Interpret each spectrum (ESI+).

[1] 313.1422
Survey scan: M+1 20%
# vs [>70%]
91.055 [C7H7+]
# s [30-70%]
149.023 [C8H5O3+ loss of C11H16O]
# w [<10%]
176.108,193.134
Call: Likely Benzyl butyl phthalate, CCCCOC(=O)c1ccccc1C(=O)OCc1ccccc1 or a close isomer (C19H20O4, [M+H]+). Likely class: Benzene and substituted derivatives. Estimated probability 0.86. RT 10.5 min. Energy setting: 35.
Ranked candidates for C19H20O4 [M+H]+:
  0.86 Benzyl butyl phthalate, CCCCOC(=O)c1ccccc1C(=O)OCc1ccccc1
  0.14 other

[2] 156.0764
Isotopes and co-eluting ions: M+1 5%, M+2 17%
# vs [>70%]
110.071 [C5H8N3+ loss of CH2O2]
# m [10-30%]
156.076 [C6H10N3O2+ precursor]
# w [<10%]
55.991,74.030,75.090,95.061 [C5H7N2+ loss of CH3NO2]
Call: C6H10N3O2+; most likely C6H9N3O2 as [M+H]+. No structure assigned. Estimated probability 0.77. RT 10.5 min. Energy setting: 35.
Ranked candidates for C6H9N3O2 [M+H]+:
  0.38 histidine, NC(Cc1c[nH]cn1)C(=O)O
  0.06 3-(1-Pyrazolyl)-alanine, NC(Cn1cccn1)C(=O)O
  0.05 Cc1ncc(N)n1CC(=O)O (in silico)
  0.51 other

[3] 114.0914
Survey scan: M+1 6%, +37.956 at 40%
# vs [>70%]
70.066 [C4H8N+ loss of C2H4O]
# s [30-70%]
88.076 [C4H10NO+ loss of C2H2]
# m [10-30%]
75.029,102.112
Call: Best ion formula, uncertain: C6H12NO+. Estimated probability 0.72. RT 10.5 min. Energy setting: 35.

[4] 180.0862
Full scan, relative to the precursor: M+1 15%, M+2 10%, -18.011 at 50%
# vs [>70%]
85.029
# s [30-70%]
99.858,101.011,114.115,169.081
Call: Best ion formula, uncertain: C6H14NO5+. Much of the strong signal is not assigned to this ion. RT 10.6 min. Energy setting: 35.

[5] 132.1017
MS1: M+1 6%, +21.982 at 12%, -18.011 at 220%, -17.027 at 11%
# vs [>70%]
86.097 [C5H12N+ loss of CH2O2]
# s [30-70%]
132.102 [C6H14NO2+ precursor]
# m [10-30%]
72.946
Call: C6H14NO2+; most likely C6H13NO2 as [M+H]+. No structure assigned. Likely class: Carboxylic acids and derivatives. This scan alone may not settle the call. Estimated probability 0.93. RT 10.7 min. Energy setting: 35.
Ranked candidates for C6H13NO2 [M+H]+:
  0.45 Leucine, CC(C)CC(N)C(=O)O
  0.04 2-(propylamino)propanoic acid, CCCNC(C)C(=O)O
  0.03 2-(propan-2-ylamino)propanoic acid, CC(C)NC(C)C(=O)O
  0.48 other

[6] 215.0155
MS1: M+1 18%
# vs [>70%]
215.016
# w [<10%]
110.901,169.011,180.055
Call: Composition C6H8NaO7+; not identified further. RT 10.7 min. Energy setting: 35.

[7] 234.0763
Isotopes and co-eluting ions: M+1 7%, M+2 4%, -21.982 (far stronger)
# vs [>70%]
144.993 [C3H6NaO3S+ loss of C4H11NO]
# s [30-70%]
234.075 [C7H17NNaO4S+ precursor]
# m [10-30%]
112.074 [C4H11NNaO+ loss of C3H6O3S],129.018,155.070,157.013,173.081,217.107
# w [<10%]
64.954,85.921,111.044 [C6H7O2+ loss of CH10NNaO2S],125.895,139.003,176.227,199.099
Call: C7H17NNaO4S+; most likely C7H17NO4S as [M+Na]+. No structure assigned. Likely class: Organic sulfonic acids and derivatives. This scan alone may not settle the call. Estimated probability 0.84. RT 10.7 min. Energy setting: 35.
Ranked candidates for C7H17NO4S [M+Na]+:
  0.43 C[N+](C)(CCO)CCCS(=O)(=O)[O-]
  0.57 other

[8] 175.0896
# vs [>70%]
88.022 [C3H6NS+ loss of C4H9NO],130.032 [C5H8NOS+ loss of C2H7N]
# s [30-70%]
84.081 [C5H10N+ loss of C2H5NOS],130.086
# m [10-30%]
111.008,129.018,139.002
# w [<10%]
68.998,129.010,130.123,162.960
Call: [M+H]+ of C7H14N2OS; best candidate, uncertain: N,N-dimethylmorpholine-4-carbothioamide, CN(C)C(=S)N1CCOCC1. This scan alone may not settle the call. Estimated probability 0.55. The spectrum may be mixed. RT 10.7 min. Energy setting: 35.
Ranked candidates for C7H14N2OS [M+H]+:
  0.55 N,N-dimethylmorpholine-4-carbothioamide, CN(C)C(=S)N1CCOCC1
  0.45 other

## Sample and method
Species: Mus musculus
Mass spectrometer: Thermo Q Exactive Orbitrap
Preparation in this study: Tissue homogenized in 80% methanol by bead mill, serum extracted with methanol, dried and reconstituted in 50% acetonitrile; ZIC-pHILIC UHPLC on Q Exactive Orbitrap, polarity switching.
Time: embryonic day 12
Genotype: Akita diabetic dam
Health: diabetic pregnancy (hyperglycemic)
Treatment: 13C-glucose infusion of dam for 3 hours
Material: maternal serum
Dataset: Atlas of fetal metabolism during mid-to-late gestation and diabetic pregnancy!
